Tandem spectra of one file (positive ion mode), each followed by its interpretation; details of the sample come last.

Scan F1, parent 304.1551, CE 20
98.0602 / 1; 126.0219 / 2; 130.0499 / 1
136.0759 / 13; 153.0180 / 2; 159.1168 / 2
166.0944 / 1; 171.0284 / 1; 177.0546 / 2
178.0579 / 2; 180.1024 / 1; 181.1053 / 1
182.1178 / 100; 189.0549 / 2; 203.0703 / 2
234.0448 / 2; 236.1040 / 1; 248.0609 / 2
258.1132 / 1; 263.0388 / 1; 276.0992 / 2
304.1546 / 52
Candidate ion formulas, none certain: C17H22NO4+ (score 0.74, explains 69%). If right, neutral C17H21NO4, [M+H]+. Under C17H22NO4+: fragment formulas: 182.1178 C10H16NO2+, 136.0759 C8H10NO+.

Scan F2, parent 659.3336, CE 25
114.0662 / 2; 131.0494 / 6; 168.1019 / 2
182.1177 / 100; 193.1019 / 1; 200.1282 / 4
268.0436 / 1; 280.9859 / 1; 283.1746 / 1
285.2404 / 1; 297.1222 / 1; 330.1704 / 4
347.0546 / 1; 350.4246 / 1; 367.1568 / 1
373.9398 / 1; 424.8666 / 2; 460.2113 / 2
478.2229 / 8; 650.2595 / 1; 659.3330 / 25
Ion C38H47N2O8+, likely [M+H]+ of C38H46N2O8; structure open. (p = 0.85).
Peak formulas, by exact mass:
- 131.0494 C9H7O+
- 182.1177 C10H16NO2+
- 330.1704 C19H24NO4+
- 478.2229 C28H32NO6+
- 659.3330 C38H47N2O8+ (precursor)
Chance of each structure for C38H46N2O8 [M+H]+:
- COC(=O)C1C(OC(=O)C2C(c3ccccc3)C(C(=O)OC3CC4CCC(C3C(=O)OC)N4C)C2c2ccccc2)CC2CCC1N2C, p=20%
- COC(=O)C1C(OC(=O)C2C(C(=O)OC3CC4CCC(C3C(=O)OC)N4C)C(c3ccccc3)C2c2ccccc2)CC2CCC1N2C, p=17%
- something else, p=63%

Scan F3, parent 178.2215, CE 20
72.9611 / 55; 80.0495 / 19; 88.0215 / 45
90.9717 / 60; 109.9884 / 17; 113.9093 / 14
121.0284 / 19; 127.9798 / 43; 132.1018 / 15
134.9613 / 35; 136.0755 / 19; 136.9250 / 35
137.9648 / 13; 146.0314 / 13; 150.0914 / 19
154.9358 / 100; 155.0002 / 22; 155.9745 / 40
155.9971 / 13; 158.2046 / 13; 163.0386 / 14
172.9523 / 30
Not annotated.

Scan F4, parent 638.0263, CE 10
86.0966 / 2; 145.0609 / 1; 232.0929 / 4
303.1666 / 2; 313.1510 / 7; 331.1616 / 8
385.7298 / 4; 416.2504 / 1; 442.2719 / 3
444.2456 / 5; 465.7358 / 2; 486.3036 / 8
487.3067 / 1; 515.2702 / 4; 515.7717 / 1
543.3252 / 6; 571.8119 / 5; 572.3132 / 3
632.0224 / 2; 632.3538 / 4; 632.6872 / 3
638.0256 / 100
By mass alone: 145.0609 C5H9N2O3+, 86.0966 C5H12N+.

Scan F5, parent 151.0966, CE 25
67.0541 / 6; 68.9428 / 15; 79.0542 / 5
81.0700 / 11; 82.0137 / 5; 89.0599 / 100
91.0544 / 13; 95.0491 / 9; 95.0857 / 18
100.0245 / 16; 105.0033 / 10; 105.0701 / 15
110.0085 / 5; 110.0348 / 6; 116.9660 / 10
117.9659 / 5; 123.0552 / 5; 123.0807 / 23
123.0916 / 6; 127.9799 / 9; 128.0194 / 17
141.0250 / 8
Ion C6H15O4+, likely [M+H]+ of C6H14O4; structure open.

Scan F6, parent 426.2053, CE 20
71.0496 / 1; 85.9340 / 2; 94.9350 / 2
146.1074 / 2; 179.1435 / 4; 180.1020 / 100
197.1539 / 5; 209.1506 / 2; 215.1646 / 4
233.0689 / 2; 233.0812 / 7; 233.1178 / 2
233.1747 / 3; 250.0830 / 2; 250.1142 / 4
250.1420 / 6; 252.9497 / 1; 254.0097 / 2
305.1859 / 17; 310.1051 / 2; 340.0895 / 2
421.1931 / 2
Tentative composition C20H32N3O5S+. A better scan would help confirm this. (p = 0.77).
Peak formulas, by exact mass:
- 180.1020 C10H14NO2+
- 197.1539 C12H21O2+
- 215.1646 C12H23O3+
- 233.0812 C13H13O4+
- 305.1859 C17H25N2O3+

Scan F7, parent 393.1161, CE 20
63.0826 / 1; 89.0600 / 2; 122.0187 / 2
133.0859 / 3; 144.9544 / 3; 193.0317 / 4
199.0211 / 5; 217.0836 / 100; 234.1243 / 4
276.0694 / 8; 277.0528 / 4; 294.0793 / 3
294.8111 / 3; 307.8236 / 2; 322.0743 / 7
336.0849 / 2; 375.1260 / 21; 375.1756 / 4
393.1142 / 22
Tentative composition C17H22NaO9+. (p = 0.70).
Peak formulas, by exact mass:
- 193.0317 C4H10NaO7+
- 199.0211 C6H8NaO6+
- 217.0836 C11H14NaO3+
- 277.0528 C8H14NaO9+
- 393.1142 C17H22NaO9+ (precursor)
Chance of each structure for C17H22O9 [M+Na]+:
- CC(C)C(=O)OCc1ccc(OC2OC(C(=O)O)C(O)C(O)C2O)cc1, p=4%
- CCOC(=O)CCc1ccccc1OC1OC(C(=O)O)C(O)C(O)C1O, p=4%
- CC(C)C(=O)c1cc(CO)ccc1OC1OC(C(=O)O)C(O)C(O)C1O, p=3%
- something else, p=89%

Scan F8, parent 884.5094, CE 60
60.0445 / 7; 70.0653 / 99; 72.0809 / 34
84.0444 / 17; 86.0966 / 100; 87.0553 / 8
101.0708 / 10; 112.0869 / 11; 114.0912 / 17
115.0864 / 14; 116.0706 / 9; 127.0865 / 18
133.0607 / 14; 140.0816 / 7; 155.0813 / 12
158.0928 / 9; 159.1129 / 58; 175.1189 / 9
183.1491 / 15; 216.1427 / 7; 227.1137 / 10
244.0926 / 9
By mass alone: 159.1129 C7H15N2O2+, 158.0928 C6H12N3O2+, 155.0813 C7H11N2O2+, 140.0816 C6H10N3O+, 127.0865 C6H11N2O+, 116.0706 C5H10NO2+, 115.0864 C5H11N2O+, 114.0912 C6H12NO+, 112.0869 C5H10N3+, 101.0708 C4H9N2O+, 87.0553 C3H7N2O+, 86.0966 C5H12N+, 84.0444 C4H6NO+, 72.0809 C4H10N+, 70.0653 C4H8N+, 60.0445 C2H6NO+.

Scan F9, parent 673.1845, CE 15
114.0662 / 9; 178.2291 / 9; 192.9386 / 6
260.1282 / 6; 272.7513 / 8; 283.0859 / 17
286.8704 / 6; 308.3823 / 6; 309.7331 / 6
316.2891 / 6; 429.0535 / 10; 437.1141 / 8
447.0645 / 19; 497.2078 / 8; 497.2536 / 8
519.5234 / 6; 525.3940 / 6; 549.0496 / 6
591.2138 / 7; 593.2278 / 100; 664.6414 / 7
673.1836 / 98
Neutral losses: SO3 to 593.2278. By mass alone: 114.0662 C4H8N3O+.

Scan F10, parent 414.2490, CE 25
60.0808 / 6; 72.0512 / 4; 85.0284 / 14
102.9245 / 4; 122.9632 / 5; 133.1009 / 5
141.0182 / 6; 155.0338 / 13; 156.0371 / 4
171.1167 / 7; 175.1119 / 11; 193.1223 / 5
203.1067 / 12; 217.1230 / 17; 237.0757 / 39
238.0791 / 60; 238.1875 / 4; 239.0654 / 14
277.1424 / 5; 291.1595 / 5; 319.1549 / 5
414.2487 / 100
By mass alone: 171.1167 C13H15+, 141.0182 C6H5O4+, 85.0284 C4H5O2+, 60.0808 C3H10N+.

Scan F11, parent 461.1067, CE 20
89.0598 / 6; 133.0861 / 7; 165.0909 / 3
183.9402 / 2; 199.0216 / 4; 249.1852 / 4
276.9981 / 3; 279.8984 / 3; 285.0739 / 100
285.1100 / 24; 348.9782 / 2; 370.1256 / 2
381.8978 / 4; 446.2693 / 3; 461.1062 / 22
Tentative composition C20H22NaO11+. (p = 0.66).
Peak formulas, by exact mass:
- 89.0598 C4H9O2+
- 133.0861 C6H13O3+
- 199.0216 C6H8NaO6+
- 285.0739 C14H14NaO5+
- 285.1100 C15H18NaO4+
- 461.1062 C20H22NaO11+ (precursor)

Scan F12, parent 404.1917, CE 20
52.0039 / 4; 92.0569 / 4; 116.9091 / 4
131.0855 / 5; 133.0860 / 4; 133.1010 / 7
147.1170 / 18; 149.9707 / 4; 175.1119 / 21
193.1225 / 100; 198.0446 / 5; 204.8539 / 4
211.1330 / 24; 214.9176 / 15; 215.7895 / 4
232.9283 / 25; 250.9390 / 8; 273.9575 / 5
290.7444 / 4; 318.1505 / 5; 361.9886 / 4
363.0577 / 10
Ion C18H30NO9+, likely [M+NH4]+ of C18H26O9; structure open. Another ion of the same compound would help confirm this. (p = 0.85).
Peak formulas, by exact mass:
- 131.0855 C10H11+
- 133.0860 C6H13O3+
- 133.1010 C10H13+
- 147.1170 C11H15+
- 175.1119 C12H15O+
- 193.1225 C12H17O2+
- 211.1330 C12H19O3+

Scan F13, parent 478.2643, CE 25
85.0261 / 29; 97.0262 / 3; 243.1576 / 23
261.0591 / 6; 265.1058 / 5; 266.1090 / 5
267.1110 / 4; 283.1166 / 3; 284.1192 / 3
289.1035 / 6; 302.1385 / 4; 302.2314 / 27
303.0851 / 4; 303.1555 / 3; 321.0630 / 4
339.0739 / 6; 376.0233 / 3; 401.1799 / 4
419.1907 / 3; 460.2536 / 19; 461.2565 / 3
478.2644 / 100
Neutral losses: H2O to 460.2536, C6H8O6 to 302.2314.

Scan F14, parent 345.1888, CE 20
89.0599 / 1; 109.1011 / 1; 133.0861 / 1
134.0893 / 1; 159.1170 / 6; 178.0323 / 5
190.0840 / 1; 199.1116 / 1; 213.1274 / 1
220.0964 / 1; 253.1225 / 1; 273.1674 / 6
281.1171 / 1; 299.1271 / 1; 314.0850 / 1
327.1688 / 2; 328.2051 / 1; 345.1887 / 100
Ion C15H30NaO7+, likely [M+Na]+ of C15H30O7; structure open. A better scan would help confirm this. (p = 0.92).
Peak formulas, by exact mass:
- 89.0599 C4H9O2+
- 109.1011 C8H13+
- 133.0861 C6H13O3+
- 159.1170 C12H15+
- 273.1674 C12H26NaO5+ loss of C3H4O2
- 345.1887 C15H30NaO7+ (precursor)
Chance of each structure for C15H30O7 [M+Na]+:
- CCCCOCCOCCOCCOCCOCCC(=O)O, p=36%
- CC(O)COC(C)COC(C)COC(C)COCCC(=O)O, p=4%
- CC(O)COC(C)COC(C)COC(C)COC(C)C(=O)O (in silico), p=4%
- something else, p=56%

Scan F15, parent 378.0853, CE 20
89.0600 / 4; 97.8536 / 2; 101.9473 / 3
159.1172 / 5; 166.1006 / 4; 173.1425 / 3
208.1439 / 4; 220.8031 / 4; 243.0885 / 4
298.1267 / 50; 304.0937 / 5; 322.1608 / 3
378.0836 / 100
By mass alone: 159.1172 C12H15+, 89.0600 C4H9O2+.

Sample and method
Organism listed for the study: Homo sapiens
Title: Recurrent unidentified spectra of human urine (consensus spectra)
